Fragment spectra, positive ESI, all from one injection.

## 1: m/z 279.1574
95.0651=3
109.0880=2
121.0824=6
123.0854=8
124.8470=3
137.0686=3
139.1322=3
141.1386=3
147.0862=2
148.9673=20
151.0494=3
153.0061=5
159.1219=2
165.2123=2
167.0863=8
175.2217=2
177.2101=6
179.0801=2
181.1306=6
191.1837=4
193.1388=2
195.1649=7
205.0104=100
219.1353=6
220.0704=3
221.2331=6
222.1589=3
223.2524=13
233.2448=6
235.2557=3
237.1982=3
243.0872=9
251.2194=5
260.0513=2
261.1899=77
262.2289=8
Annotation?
Composition C16H23O4+; not identified further. A better scan would help confirm this. Much of the strong signal is not assigned to this ion. Retention time: 17.5 min.

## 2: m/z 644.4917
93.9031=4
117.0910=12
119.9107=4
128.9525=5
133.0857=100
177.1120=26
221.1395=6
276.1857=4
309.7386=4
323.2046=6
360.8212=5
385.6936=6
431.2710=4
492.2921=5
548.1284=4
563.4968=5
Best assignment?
Tentatively CCCCCCCCCCCCOCCOCCOCCOCCOCCOCCOCCOCCOCCOCCO or a related isomer (C32H66O11, [M+NH4]+). A better scan would help confirm this. Estimated probability 0.53. Retention time: 17.6 min.
Peak formulas, by exact mass: 323.2046 C15H31O7+; 177.1120 C8H17O4+; 133.0857 C6H13O3+; 117.0910 C6H13O2+
Possible structures for C32H66O11 [M+NH4]+ (probability): CCCCCCCCCCCCOCCOCCOCCOCCOCCOCCOCCOCCOCCOCCO, p=53%; other, p=47%

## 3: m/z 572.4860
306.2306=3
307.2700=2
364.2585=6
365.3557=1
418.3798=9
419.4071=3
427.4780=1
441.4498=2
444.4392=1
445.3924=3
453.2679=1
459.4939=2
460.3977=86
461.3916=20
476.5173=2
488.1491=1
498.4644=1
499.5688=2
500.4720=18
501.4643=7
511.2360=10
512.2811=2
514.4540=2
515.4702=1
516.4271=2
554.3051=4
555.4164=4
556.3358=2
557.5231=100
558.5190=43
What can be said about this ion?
Best ion formula, uncertain: C33H66NO6+. A better scan would help confirm this. Retention time: 17.7 min.

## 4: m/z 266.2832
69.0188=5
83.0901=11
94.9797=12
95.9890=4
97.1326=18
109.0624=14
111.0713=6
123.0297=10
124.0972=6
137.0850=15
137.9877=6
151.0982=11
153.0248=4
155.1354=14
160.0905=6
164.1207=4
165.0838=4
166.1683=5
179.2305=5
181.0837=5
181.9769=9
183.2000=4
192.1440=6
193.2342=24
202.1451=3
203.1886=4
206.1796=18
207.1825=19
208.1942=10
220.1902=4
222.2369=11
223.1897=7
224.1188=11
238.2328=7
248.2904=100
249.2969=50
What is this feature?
Best ion formula, uncertain: C18H36N+. Much of the strong signal is not assigned to this ion. Retention time: 17.8 min.

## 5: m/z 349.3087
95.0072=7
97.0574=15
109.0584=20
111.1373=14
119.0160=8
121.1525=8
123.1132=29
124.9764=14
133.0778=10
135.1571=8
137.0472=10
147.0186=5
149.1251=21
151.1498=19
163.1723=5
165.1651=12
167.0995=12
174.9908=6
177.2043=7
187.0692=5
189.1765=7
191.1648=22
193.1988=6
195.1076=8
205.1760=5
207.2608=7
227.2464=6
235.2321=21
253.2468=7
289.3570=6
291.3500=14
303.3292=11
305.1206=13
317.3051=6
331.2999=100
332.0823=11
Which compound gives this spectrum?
Best ion formula, uncertain: C23H41O2+. Much of the strong signal is not assigned to this ion. Retention time: 17.8 min.

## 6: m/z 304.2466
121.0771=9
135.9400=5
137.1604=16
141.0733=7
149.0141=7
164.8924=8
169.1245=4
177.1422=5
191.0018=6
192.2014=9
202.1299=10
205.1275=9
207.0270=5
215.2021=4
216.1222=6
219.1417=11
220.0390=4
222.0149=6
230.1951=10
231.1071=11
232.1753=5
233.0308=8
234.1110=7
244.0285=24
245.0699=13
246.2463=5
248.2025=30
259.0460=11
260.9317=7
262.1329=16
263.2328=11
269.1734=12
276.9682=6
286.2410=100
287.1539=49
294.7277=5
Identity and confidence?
Best ion formula, uncertain: C16H34NO4+. A better scan would help confirm this. Much of the strong signal is not assigned to this ion. Retention time: 17.8 min.

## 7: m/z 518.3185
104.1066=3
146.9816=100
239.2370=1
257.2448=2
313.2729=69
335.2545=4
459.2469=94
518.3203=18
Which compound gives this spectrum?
A weak lead: LPC 16:0, C24H50NO7P, [M+Na]+. Estimated probability 0.64. Retention time: 17.9 min.
Peak formulas, by exact mass: 518.3203 precursor; 459.2469 C21H41NaO7P+ loss of C3H9N; 313.2729 C19H37O3+; 146.9816 C2H5NaO4P+

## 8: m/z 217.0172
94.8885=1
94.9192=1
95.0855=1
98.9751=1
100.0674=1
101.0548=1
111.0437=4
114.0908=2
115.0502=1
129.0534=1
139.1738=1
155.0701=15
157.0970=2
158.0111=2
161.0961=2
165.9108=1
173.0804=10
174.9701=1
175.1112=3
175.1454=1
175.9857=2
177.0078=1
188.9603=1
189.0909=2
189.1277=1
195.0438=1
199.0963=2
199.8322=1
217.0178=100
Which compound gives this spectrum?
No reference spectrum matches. No confident formula. By mass alone: 111.0437 C6H7O2+. Retention time: 17.9 min.

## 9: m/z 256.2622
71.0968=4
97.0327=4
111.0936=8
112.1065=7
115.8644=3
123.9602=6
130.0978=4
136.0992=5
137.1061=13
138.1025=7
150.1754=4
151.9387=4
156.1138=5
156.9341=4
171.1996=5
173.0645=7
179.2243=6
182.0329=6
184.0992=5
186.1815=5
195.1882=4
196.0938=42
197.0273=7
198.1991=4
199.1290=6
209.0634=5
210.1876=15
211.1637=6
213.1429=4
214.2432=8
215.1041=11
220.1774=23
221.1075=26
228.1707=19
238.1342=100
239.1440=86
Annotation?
Best ion formula, uncertain: C16H34NO+. Much of the strong signal is not assigned to this ion. Retention time: 17.9 min.

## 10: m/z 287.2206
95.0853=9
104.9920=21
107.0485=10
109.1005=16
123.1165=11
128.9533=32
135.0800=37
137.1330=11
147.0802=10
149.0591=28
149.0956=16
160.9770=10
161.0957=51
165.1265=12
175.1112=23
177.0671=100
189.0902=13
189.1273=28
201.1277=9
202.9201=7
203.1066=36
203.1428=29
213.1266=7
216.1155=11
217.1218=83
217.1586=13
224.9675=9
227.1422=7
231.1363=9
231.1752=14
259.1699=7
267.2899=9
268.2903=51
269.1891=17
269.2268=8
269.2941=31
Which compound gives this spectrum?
Best ion formula, uncertain: C16H31O4+. A better scan would help confirm this. Retention time: 17.9 min.

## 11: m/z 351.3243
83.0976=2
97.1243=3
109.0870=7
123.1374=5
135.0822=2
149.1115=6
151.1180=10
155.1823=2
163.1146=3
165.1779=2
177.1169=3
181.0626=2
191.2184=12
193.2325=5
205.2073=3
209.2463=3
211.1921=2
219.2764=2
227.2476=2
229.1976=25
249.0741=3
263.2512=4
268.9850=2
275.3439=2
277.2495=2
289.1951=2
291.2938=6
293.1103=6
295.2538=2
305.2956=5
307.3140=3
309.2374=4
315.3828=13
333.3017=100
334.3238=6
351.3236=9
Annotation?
Best ion formula, uncertain: C23H43O2+. A better scan would help confirm this. Much of the strong signal is not assigned to this ion. Retention time: 18.0 min.

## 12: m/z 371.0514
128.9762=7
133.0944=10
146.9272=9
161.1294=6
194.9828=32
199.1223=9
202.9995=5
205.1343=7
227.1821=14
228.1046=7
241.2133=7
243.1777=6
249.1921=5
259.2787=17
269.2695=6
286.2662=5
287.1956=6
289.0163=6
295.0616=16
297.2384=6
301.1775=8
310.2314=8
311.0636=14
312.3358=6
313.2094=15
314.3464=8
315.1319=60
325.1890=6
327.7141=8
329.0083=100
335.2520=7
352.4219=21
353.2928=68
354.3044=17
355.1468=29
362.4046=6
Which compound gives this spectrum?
Reads as metal adduct ion. A better scan would help confirm this. Estimated probability 0.73. Retention time: 18.0 min.

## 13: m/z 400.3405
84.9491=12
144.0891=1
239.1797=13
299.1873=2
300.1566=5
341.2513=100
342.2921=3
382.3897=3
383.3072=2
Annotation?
Best ion formula, uncertain: C23H46NO4+. Much of the strong signal is not assigned to this ion. Retention time: 18.2 min.

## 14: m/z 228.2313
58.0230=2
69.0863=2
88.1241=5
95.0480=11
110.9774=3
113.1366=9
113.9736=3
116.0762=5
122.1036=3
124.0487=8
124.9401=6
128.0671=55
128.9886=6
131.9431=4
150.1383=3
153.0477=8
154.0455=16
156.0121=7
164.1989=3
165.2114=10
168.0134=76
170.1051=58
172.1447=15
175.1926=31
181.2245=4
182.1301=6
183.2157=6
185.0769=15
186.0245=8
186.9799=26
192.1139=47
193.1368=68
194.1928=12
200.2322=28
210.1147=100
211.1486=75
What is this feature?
Best ion formula, uncertain: C14H30NO+. Much of the strong signal is not assigned to this ion. Retention time: 18.2 min.

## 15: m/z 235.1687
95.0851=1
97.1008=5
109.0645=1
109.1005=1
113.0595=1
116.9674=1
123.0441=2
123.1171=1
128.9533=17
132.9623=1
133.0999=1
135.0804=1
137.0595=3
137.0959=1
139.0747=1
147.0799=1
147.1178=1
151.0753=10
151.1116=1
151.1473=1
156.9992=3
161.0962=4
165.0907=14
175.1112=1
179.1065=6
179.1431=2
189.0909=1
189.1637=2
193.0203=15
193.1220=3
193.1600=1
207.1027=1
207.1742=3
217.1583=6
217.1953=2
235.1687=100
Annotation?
Ion C15H23O2+, likely [M+H]+ of C15H22O2; structure open. Estimated probability 0.93. Retention time: 18.2 min.
Peak formulas, by exact mass: 235.1687 precursor; 217.1583 C15H21O+ loss of H2O; 207.1742 C14H23O+ loss of CO; 193.1220 C12H17O2+ loss of C3H6; 189.1637 C14H21+ loss of CH2O2; 179.1431 C12H19O+ loss of C3H4O; 179.1065 C11H15O2+ loss of C4H8; 175.1112 C12H15O+ loss of C3H8O; 165.0907 C10H13O2+ loss of C5H10; 161.0962 C11H13O+ loss of C4H10O; 151.1473 C11H19+ loss of C4H4O2; 151.1116 C10H15O+ loss of C5H8O; 151.0753 C9H11O2+ loss of C6H12; 147.0799 C10H11O+ loss of C5H12O; 139.0747 C8H11O2+ loss of C7H12; 137.0959 C9H13O+ loss of C6H10O; 137.0595 C8H9O2+ loss of C7H14; 135.0804 C9H11O+; 123.1171 C9H15+; 123.0441 C7H7O2+; 113.0595 C6H9O2+; 109.1005 C8H13+; 109.0645 C7H9O+; 97.1008 C7H13+; 95.0851 C7H11+

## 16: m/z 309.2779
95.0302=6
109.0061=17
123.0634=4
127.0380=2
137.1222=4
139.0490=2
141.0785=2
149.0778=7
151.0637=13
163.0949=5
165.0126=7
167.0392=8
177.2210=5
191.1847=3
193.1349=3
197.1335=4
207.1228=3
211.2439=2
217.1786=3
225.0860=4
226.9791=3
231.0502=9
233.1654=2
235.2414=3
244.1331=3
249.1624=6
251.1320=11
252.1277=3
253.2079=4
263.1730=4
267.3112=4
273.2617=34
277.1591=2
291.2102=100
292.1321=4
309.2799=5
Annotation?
Best ion formula, uncertain: C20H37O2+. A better scan would help confirm this. Much of the strong signal is not assigned to this ion. Retention time: 18.2 min.

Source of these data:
Source: Homo sapiens
Acquired on: LTQ Orbitrap Velos
Method: lipidomics, positive mode
Material: Calu-3 2B4 cells
Time: 0 hours
Treatment: MERS-CoV expressing RFP infection
Data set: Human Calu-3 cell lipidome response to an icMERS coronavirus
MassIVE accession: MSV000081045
